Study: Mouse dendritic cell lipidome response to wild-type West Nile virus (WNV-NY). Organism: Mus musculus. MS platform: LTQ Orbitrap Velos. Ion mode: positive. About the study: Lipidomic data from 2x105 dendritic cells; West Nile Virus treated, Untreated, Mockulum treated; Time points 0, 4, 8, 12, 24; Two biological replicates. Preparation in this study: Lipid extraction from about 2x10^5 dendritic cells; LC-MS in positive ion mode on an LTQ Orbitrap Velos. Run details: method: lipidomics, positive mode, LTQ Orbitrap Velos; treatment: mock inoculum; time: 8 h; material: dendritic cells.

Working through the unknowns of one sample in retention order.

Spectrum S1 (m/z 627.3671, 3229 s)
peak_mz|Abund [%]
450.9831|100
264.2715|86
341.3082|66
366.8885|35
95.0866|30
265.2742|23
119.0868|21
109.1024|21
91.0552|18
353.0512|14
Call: No annotation.

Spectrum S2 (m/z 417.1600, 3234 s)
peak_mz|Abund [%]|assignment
417.1632|100|C19H31O6P2+ precursor
117.0112|45|
361.1003|25|C15H23O6P2+ (loss of C4H8)
165.0329|12|
147.0220|9|C5H8O3P+
229.0049|7|C5H11O6P2+ (loss of C14H20)
387.1524|7|C18H29O5P2+ (loss of CH2O)
331.0898|5|C14H21O5P2+ (loss of C5H10O)
305.0367|4|C11H15O6P2+ (loss of C8H16)
147.1183|3|C11H15+
Call: C19H31O6P2+; most likely C19H30O6P2 as [M+H]+. No structure assigned. This scan alone may not settle the call. Estimated probability 0.81.
Chance of each structure for C19H30O6P2 [M+H]+: CC(C)(C)c1ccc(OP2OCC3(COP(O)OC3)CO2)c(C(C)(C)C)c1 (0.45); none of these (0.55)

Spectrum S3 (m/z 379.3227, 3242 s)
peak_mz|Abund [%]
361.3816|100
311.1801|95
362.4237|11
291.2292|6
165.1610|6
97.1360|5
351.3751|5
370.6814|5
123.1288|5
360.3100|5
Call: Best ion formula, uncertain: C22H44NaO3+. Another ion of the same compound would help confirm this. Some main peaks are unassigned, so the spectrum may be mixed.

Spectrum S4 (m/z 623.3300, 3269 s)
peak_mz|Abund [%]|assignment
417.2031|100|C20H35O5P2+
567.3232|21|
361.1191|16|C19H23O3P2+
434.1834|8|
566.3510|7|
511.2627|7|
433.2286|6|
510.2417|5|
417.9747|4|
416.3525|3|
Call: Best ion formula, uncertain: C33H53O7P2+. Another ion of the same compound would help confirm this. Estimated probability 0.58.

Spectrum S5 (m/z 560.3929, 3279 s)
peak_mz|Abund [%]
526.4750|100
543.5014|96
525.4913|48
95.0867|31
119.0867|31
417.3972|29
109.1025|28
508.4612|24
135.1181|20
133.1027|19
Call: Best ion formula, uncertain: C32H54N3O3S+. The call may need more than this one scan.

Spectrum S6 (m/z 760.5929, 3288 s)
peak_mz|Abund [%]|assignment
184.0527|100|
314.3206|12|
742.5826|4|C42H81NO7P+ (loss of H2O)
508.1130|3|
505.2490|2|
504.3070|2|
315.2650|2|
619.6599|2|
Call: Best ion formula, uncertain: C42H83NO8P+. Estimated probability 0.70.

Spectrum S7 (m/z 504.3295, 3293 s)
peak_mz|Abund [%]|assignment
375.1759|100|C21H28O4P+ (loss of C8H19N)
431.2383|75|C25H36O4P+ (loss of C4H11N)
487.3010|23|C29H44O4P+ (loss of NH3)
108.0453|18|
350.3797|7|
319.1136|6|C17H20O4P+ (loss of C12H27N)
238.1225|6|C9H21NO4P+
275.2727|5|
419.3290|4|
99.8997|4|
Call: Best ion formula, uncertain: C29H47NO4P+. Estimated probability 0.59.
Chance of each structure for C29H43O4P [M+NH4]+: CC(C)(C)c1cc2c(c(C(C)(C)C)c1)OP(=O)(O)Oc1c(cc(C(C)(C)C)cc1C(C)(C)C)C2 (0.47); none of these (0.53)

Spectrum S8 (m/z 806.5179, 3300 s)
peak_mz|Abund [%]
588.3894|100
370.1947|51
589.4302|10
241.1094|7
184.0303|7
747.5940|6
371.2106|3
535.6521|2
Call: C48H69N3NaO6+; most likely C48H69N3O6 as [M+Na]+. No structure assigned. This scan alone may not settle the call. Estimated probability 0.75.
Chance of each structure for C48H69N3O6 [M+Na]+: Irganox 3114, CC(C)(C)c1cc(Cn2c(=O)n(Cc3cc(C(C)(C)C)c(O)c(C(C)(C)C)c3)c(=O)n(Cc3cc(C(C)(C)C)c(O)c(C(C)(C)C)c3)c2=O)cc(C(C)(C)C)c1O (0.30); none of these (0.70)
